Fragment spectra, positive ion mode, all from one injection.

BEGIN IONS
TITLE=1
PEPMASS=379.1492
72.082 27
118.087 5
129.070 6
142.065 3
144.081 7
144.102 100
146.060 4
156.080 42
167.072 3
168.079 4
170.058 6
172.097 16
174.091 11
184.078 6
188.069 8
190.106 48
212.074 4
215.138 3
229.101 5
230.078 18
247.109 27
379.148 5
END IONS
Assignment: Best ion formula, uncertain: C18H23N2O7+. This scan alone may not settle the call. Observed at 4.5 min.
Peaks: 379.148 C18H23N2O7+ (precursor); 247.109 C13H15N2O3+; 230.078 C10H14O6+•; 174.091 C11H12NO+; 172.097 C8H14NO3+; 146.060 C9H8NO+; 144.102 C7H14NO2+; 144.081 C10H10N+; 129.070 C10H9+; 118.087 C5H12NO2+; 72.082 C4H10N+

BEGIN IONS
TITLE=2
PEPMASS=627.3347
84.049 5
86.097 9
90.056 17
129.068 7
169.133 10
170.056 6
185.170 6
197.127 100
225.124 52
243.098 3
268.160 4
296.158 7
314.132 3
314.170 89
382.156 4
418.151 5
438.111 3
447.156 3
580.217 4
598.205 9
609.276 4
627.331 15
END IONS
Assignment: Best ion formula, uncertain: C28H47N6O10+. Another ion of the same compound would help confirm this. Observed at 4.5 min.
Peaks: 627.331 C28H47N6O10+ (precursor); 296.158 C9H22N5O6+; 225.124 C11H17N2O3+; 197.127 C8H15N5O+•; 170.056 C6H8N3O3+; 169.133 C9H17N2O+; 90.056 C3H8NO2+; 86.097 C5H12N+

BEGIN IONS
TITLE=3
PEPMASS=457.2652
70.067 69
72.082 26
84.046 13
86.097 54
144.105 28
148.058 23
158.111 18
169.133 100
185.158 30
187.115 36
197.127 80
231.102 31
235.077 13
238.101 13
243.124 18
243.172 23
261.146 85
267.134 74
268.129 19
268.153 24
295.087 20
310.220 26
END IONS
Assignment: Best ion formula, uncertain: C21H37N4O7+. This scan alone may not settle the call. Observed at 4.5 min.
Peaks: 268.129 C12H18N3O4+; 267.134 C13H19N2O4+; 261.146 C11H21N2O5+; 243.172 C12H23N2O3+; 238.101 C16H14O2+•; 235.077 C16H11O2+; 231.102 C14H15O3+; 86.097 C5H12N+; 84.046 C4H6NO+

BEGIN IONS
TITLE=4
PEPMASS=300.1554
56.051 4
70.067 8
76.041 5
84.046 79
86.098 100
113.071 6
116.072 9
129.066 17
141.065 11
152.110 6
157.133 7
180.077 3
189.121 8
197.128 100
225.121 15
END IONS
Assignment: C13H22N3O5+; most likely C13H21N3O5 as [M+H]+. No structure assigned. Observed at 4.5 min.
Peaks: 197.128 C10H17N2O2+; 157.133 C8H17N2O+; 141.065 C6H9N2O2+; 129.066 C5H9N2O2+; 113.071 C5H9N2O+; 86.098 C5H12N+

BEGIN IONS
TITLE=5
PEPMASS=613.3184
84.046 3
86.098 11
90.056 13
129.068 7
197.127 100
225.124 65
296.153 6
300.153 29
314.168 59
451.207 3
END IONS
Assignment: By mass alone: 90.056 C3H8NO2+, 86.098 C5H12N+. Observed at 4.5 min.

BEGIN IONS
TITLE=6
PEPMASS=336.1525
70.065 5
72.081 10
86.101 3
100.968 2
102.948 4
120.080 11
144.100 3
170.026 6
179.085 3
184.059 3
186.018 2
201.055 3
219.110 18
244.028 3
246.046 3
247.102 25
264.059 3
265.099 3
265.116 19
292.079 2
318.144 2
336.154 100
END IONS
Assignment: Best ion formula, uncertain: C14H23N3NaO5+. Observed at 4.5 min.
Peaks: 336.154 C14H23N3NaO5+ (precursor); 318.144 C14H21N3NaO4+; 265.116 C11H18N2NaO4+; 264.059 C9H11N3NaO5+; 219.110 C10H16N2NaO2+; 201.055 C12H9O3+; 184.059 C6H11NNaO4+; 120.080 C8H10N+; 72.081 C4H10N+; 70.065 C4H8N+

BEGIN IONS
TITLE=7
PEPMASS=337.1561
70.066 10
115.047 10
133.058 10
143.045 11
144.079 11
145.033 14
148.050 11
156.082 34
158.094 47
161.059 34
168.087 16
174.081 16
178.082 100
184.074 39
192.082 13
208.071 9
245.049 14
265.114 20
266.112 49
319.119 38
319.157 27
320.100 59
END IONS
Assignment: By mass alone: 156.082 C11H10N+, 70.066 C4H8N+. Observed at 4.5 min.

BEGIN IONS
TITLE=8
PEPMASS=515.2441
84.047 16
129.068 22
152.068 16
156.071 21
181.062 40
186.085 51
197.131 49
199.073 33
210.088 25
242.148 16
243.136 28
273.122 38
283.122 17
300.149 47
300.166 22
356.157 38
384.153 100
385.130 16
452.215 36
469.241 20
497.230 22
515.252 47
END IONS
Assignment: Mass differences fit CH2O2 to 469.241. Observed at 4.5 min.

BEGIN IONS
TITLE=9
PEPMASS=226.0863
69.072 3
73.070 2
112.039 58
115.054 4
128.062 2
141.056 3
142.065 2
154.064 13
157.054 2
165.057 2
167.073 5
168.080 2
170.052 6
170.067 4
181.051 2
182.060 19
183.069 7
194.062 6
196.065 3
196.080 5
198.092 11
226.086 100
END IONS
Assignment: C14H12NO2+; most likely C14H11NO2 as [M+H]+. No structure assigned. Observed at 4.5 min.
Peaks: 226.086 C14H12NO2+ (precursor); 198.092 C13H12NO+; 183.069 C12H9NO+•; 182.060 C12H8NO+; 115.054 C9H7+; 112.039 C5H6NO2+
Possible structures for C14H11NO2 [M+H]+ (probability): Murrayanine, COc1cc(C=O)cc2c1[nH]c1ccccc12, p=0.15; N-methoxy-3-formylcarbazole, COn1c2ccccc2c2cc(C=O)ccc21, p=0.03; other, p=0.82

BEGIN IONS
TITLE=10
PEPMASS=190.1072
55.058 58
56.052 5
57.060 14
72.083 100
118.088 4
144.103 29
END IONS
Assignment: Best ion formula, uncertain: C8H16NO4+. Another ion of the same compound would help confirm this. Some main peaks are unassigned, so the spectrum may be mixed. Observed at 4.5 min.

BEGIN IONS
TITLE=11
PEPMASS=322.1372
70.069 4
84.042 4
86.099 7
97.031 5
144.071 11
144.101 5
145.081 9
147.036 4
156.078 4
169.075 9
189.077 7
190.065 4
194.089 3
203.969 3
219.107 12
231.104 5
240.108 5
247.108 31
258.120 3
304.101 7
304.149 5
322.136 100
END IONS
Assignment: Composition C13H21N3NaO5+; not identified further. Another ion of the same compound would help confirm this. Observed at 4.5 min.

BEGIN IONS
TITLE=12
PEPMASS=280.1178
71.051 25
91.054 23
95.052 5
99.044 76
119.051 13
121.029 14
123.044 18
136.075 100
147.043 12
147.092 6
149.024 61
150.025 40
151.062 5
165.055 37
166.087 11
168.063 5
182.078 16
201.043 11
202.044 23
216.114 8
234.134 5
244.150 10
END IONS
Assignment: C14H18NO5+; most likely C14H17NO5 as [M+H]+. No structure assigned. Class: Carboxylic acids and derivatives. Observed at 4.5 min.
Peaks: 201.043 C11H7NO3+•; 166.087 C9H12NO2+; 165.055 C9H9O3+; 149.024 C8H5O3+; 147.043 C9H7O2+; 123.044 C7H7O2+; 121.029 C7H5O2+; 99.044 C5H7O2+; 91.054 C7H7+
Possible structures for C14H17NO5 [M+H]+ (probability): CC(=O)CCC(=O)NC(Cc1ccc(O)cc1)C(=O)O (in silico), p=0.10; other, p=0.90

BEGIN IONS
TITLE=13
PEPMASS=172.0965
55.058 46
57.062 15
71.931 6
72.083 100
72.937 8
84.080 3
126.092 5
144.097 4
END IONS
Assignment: Best ion formula, uncertain: C8H14NO3+. This scan alone may not settle the call. Some main peaks are unassigned, so the spectrum may be mixed. Observed at 4.5 min.

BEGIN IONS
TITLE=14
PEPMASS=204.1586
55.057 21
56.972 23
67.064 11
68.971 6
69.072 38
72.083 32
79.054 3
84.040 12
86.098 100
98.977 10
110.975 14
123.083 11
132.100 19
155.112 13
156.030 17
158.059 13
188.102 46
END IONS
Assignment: Best ion formula, uncertain: C10H22NO3+. Some main peaks are unassigned, so the spectrum may be mixed. Observed at 4.6 min.

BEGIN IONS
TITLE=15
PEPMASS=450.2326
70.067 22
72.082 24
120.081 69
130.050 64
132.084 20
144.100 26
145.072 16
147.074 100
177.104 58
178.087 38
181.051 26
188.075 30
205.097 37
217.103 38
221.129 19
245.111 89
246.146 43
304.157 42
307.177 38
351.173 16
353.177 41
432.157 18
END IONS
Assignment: By mass alone: 130.050 C5H8NO3+, 120.081 C8H10N+. Possible markers: 120.081 (phenylalanine immonium). Observed at 4.5 min.

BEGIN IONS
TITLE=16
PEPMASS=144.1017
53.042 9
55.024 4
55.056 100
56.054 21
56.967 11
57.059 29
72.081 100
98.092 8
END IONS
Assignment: Composition C7H14NO2+; not identified further. Some main peaks are unassigned, so the spectrum may be mixed. Observed at 4.5 min.

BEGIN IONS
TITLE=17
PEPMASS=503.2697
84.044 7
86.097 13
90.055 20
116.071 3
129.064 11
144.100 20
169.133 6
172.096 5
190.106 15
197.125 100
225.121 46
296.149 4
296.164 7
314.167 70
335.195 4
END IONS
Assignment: By mass alone: 90.055 C3H8NO2+, 86.097 C5H12N+. Observed at 4.5 min.

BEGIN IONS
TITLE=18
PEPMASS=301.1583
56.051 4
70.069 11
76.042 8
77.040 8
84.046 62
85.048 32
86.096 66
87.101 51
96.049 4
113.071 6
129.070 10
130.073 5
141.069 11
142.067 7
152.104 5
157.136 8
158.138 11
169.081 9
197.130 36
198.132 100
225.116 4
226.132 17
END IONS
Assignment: Best ion formula, uncertain: C13H22N3O5+. The selected precursor is its M+1 isotope peak. Observed at 4.5 min.

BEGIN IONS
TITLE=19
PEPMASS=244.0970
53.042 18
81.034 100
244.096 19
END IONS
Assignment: Best ion formula, uncertain: C14H14NO3+. Observed at 4.5 min.
Peaks: 244.096 C14H14NO3+ (precursor); 81.034 C5H5O+

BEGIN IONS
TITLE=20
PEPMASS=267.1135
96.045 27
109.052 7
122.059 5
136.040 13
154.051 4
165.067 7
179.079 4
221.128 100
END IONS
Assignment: Best ion formula, uncertain: C16H15N2O2+. Another ion of the same compound would help confirm this. Observed at 4.5 min.

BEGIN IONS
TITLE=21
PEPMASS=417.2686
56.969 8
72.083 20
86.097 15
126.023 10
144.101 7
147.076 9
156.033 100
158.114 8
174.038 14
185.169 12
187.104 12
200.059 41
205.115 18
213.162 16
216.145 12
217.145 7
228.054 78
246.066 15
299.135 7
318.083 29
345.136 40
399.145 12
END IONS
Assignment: By mass alone: 147.076 C5H11N2O3+, 86.097 C5H12N+. Possible markers: 86.097 (leucine or isoleucine immonium). Observed at 4.6 min.

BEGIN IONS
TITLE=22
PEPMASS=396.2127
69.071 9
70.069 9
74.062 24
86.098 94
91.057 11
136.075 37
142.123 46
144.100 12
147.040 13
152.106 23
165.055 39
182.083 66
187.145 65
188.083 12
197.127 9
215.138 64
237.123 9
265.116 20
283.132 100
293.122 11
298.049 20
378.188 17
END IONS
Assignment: [M+H]+ of C19H29N3O6; a weak lead is Ile-Thr-Tyr, CCC(C)C(N)C(=O)NC(C(=O)NC(Cc1ccc(O)cc1)C(=O)O)C(C)O or something close to it. Class: Polypeptides. Observed at 4.5 min.
Peaks: 237.123 C12H17N2O3+; 188.083 C10H10N3O+; 187.145 C9H19N2O2+; 182.083 C12H10N2+•; 165.055 C9H9O3+; 152.106 C9H14NO+; 147.040 C4H7N2O4+; 142.123 C8H16NO+; 136.075 C8H10NO+; 69.071 C5H9+
Possible structures for C19H29N3O6 [M+H]+ (probability): Ile-Thr-Tyr, CCC(C)C(N)C(=O)NC(C(=O)NC(Cc1ccc(O)cc1)C(=O)O)C(C)O, p=0.08; Leu-Thr-Tyr, CC(C)CC(N)C(=O)NC(C(=O)NC(Cc1ccc(O)cc1)C(=O)O)C(C)O, p=0.06; other, p=0.86

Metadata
Source given for the study: vinegar
Instrument: Agilent 5977B,  TripleTOF5600
Material: commercial vinegar
Dataset: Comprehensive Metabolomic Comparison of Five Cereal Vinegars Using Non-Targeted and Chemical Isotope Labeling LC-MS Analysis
